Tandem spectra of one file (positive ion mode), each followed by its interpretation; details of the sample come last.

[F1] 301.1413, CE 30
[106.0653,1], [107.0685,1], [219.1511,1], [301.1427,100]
Composition C16H22NaO4+; not identified further. Another ion of the same compound would help confirm this. Observed at 322 s.

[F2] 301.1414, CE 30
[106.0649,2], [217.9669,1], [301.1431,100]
Composition C16H22NaO4+; not identified further. Another ion of the same compound would help confirm this. Observed at 324 s.

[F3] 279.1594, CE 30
[149.0235,100] [C8H5O3+], [205.0861,3]
Tentatively Dibutyl phthalate, CCCCOC(=O)c1ccccc1C(=O)OCCCC or a related isomer (C16H22O4, [M+H]+). Class: Benzene and substituted derivatives. Confidence 0.64. Observed at 325 s.
Possible structures for C16H22O4 [M+H]+ (probability): Dibutyl phthalate, CCCCOC(=O)c1ccccc1C(=O)OCCCC: 0.48; Diisobutyl phthalate, CC(C)COC(=O)c1ccccc1C(=O)OCC(C)C: 0.07; Octyl hydrogen phthalate, CCCCCCCCOC(=O)c1ccccc1C(=O)O: 0.05; MEHP, CCCCC(CC)COC(=O)c1ccccc1C(=O)O: 0.04; something else: 0.36

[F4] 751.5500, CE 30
[71.0857,18] [C5H11+], [81.0700,13] [C6H9+], [83.0856,10] [C6H11+], [85.1013,15] [C6H13+], [95.0856,19] [C7H11+], [97.1013,8] [C7H13+], [109.1013,11] [C8H13+], [253.2529,6] [C17H33O+], [327.2894,7] [C20H39O3+], [579.5350,100] [C37H71O4+]
Best ion formula, uncertain: C40H80O10P+. Observed at 326 s.

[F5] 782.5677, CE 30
[81.0701,4] [C6H9+], [83.0857,4] [C6H11+], [86.0965,40] [C5H12N+], [95.0857,8] [C7H11+], [146.9819,100] [C2H5NaO4P+], [184.0736,26], [577.5196,25] [C37H69O4+], [599.5017,53] [C37H68NaO4+], [723.4941,59] [C39H73NaO8P+ (loss of C3H9N)], [782.5677,99] [precursor]
Probably PC 34:1, C42H82NO8P, as [M+Na]+. Confidence 0.77. Observed at 327 s.

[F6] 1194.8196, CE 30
[107.0492,20] [C7H7O+ hydroxybenzyl], [163.1118,43] [C11H15O+], [219.1745,100] [C15H23O+ from *Cc1cc(C(C)(C)C)c(O)c(C(C)(C)C)c1], [563.2278,84], [619.2905,48], [675.3536,54] [C40H51O9+], [729.2915,41] [C41H45O12+], [731.4158,52] [C44H59O9+], [785.3534,31] [C45H53O12+], [787.4782,17] [C48H67O9+]
[M+NH4]+ of C73H108O12, probably Antioxidant 1010, CC(C)(C)c1cc(CCC(=O)OCC(COC(=O)CCc2cc(C(C)(C)C)c(O)c(C(C)(C)C)c2)(COC(=O)CCc2cc(C(C)(C)C)c(O)c(C(C)(C)C)c2)COC(=O)CCc2cc(C(C)(C)C)c(O)c(C(C)(C)C)c2)cc(C(C)(C)C)c1O. Confidence 0.85. Observed at 329 s.
Possible structures for C73H108O12 [M+NH4]+ (probability): Antioxidant 1010, CC(C)(C)c1cc(CCC(=O)OCC(COC(=O)CCc2cc(C(C)(C)C)c(O)c(C(C)(C)C)c2)(COC(=O)CCc2cc(C(C)(C)C)c(O)c(C(C)(C)C)c2)COC(=O)CCc2cc(C(C)(C)C)c(O)c(C(C)(C)C)c2)cc(C(C)(C)C)c1O: 0.85; something else: 0.15

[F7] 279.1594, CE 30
[149.0235,100] [C8H5O3+], [205.0859,2]
Tentatively Dibutyl phthalate, CCCCOC(=O)c1ccccc1C(=O)OCCCC or a related isomer (C16H22O4, [M+H]+). Class: Benzene and substituted derivatives. Confidence 0.64. Observed at 330 s.
Possible structures for C16H22O4 [M+H]+ (probability): Dibutyl phthalate, CCCCOC(=O)c1ccccc1C(=O)OCCCC: 0.48; Diisobutyl phthalate, CC(C)COC(=O)c1ccccc1C(=O)OCC(C)C: 0.07; Octyl hydrogen phthalate, CCCCCCCCOC(=O)c1ccccc1C(=O)O: 0.05; MEHP, CCCCC(CC)COC(=O)c1ccccc1C(=O)O: 0.04; something else: 0.36

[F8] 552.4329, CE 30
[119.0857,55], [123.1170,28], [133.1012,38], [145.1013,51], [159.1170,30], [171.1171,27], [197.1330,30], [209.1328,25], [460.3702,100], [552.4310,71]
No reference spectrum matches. No confident formula. By mass alone: 171.1171 C13H15+, 159.1170 C12H15+, 145.1013 C11H13+, 133.1012 C10H13+, 123.1170 C9H15+, 119.0857 C9H11+. Observed at 332 s.

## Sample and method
Species: Arabidopsis thaliana
MS platform: Thermo Q Exactive HF hybrid Orbitrap
Sample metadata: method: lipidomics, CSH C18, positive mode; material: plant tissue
Title: Arabidopsis Nit1 knockout metabolomics
Repository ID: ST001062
